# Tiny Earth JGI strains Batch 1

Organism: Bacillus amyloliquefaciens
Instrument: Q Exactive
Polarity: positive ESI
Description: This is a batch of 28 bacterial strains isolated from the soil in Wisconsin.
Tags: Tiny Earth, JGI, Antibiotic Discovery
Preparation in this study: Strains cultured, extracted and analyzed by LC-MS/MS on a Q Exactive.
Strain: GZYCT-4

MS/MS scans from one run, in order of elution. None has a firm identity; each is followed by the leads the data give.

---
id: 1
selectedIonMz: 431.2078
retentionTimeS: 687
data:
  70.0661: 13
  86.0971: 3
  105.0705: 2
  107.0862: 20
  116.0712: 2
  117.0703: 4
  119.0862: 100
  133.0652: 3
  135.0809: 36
Small ions: 135.0809 C9H11O+, 119.0862 C9H11+, 107.0862 C8H11+.

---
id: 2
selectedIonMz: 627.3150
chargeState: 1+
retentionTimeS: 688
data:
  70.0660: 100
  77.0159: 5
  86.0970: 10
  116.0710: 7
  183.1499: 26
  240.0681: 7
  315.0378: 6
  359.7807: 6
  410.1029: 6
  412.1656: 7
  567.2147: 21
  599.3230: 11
Small ions: 116.0710 C5H10NO2+, 86.0970 C5H12N+.

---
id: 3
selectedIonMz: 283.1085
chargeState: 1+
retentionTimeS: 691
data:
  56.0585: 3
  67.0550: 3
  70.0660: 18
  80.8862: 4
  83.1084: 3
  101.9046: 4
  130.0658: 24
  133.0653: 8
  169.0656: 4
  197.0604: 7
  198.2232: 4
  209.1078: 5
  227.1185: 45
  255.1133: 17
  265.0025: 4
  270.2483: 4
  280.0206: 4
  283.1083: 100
Precursor loses CO to 255.1133, C2H2O3 to 209.1078. Small ions: 130.0658 C9H8N+, 67.0550 C5H7+. Often a marker: 130.0658 (indole methylene); isomers are possible.

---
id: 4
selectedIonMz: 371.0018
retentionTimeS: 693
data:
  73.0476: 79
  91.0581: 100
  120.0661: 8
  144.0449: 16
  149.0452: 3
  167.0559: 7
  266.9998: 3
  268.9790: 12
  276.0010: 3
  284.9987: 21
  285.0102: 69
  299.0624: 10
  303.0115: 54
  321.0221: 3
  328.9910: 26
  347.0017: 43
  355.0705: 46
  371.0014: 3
Precursor loses C2H2O to 328.9910. Small ions: 120.0661 C4H10NO3+.

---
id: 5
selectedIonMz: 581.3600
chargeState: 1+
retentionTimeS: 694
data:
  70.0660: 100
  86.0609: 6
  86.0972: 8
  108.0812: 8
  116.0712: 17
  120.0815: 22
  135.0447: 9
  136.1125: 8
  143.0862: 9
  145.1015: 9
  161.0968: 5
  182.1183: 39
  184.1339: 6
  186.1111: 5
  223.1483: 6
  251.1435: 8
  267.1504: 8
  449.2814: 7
Tentative composition C34H49N2O6+. (p = 0.60).
Assigned peaks: 449.2814: C28H37N2O3+; 267.1504: C17H19N2O+; 251.1435: C18H19O+; 223.1483: C17H19+; 184.1339: C10H18NO2+; 182.1183: C10H16NO2+; 161.0968: C11H13O+; 145.1015: C11H13+; 143.0862: C11H11+; 136.1125: C9H14N+; 135.0447: C8H7O2+; 120.0815: C8H10N+; 116.0712: C5H10NO2+; 108.0812: C7H10N+; 86.0972: C5H12N+; 86.0609: C4H8NO+; 70.0660: C4H8N+

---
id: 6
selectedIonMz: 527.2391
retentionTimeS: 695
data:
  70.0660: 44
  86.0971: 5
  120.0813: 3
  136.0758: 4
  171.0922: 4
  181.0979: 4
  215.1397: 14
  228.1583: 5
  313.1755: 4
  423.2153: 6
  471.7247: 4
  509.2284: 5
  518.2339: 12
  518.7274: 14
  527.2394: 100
Precursor loses H2O to 509.2284. Small ions: 171.0922 C11H11N2+, 136.0758 C8H10NO+, 120.0813 C8H10N+, 86.0971 C5H12N+.

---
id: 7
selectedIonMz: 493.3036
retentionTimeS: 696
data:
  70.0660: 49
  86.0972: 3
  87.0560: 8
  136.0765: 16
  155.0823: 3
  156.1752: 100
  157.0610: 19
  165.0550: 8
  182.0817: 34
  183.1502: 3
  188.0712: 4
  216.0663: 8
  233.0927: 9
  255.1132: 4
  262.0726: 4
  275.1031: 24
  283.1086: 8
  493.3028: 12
Small ions: 157.0610 C6H9N2O3+, 156.1752 C10H22N+, 136.0765 C8H10NO+, 87.0560 C3H7N2O+. Often a marker: 136.0765 (tyrosine immonium); isomers are possible.

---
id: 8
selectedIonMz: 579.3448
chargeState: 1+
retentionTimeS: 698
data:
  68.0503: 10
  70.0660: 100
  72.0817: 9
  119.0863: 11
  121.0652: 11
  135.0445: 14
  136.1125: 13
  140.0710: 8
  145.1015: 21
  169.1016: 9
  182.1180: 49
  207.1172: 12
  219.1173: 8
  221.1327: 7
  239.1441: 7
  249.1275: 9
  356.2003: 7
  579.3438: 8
Tentative composition C34H47N2O6+. This scan alone may not settle the call. (p = 0.78).
Assigned peaks: 579.3438: C34H47N2O6+ (precursor); 249.1275: C18H17O+; 239.1441: C17H19O+; 221.1327: C17H17+; 219.1173: C17H15+; 207.1172: C16H15+; 182.1180: C10H16NO2+; 169.1016: C13H13+; 145.1015: C11H13+; 140.0710: C7H10NO2+; 136.1125: C9H14N+; 135.0445: C8H7O2+; 121.0652: C8H9O+; 119.0863: C9H11+; 72.0817: C4H10N+; 70.0660: C4H8N+; 68.0503: C4H6N+
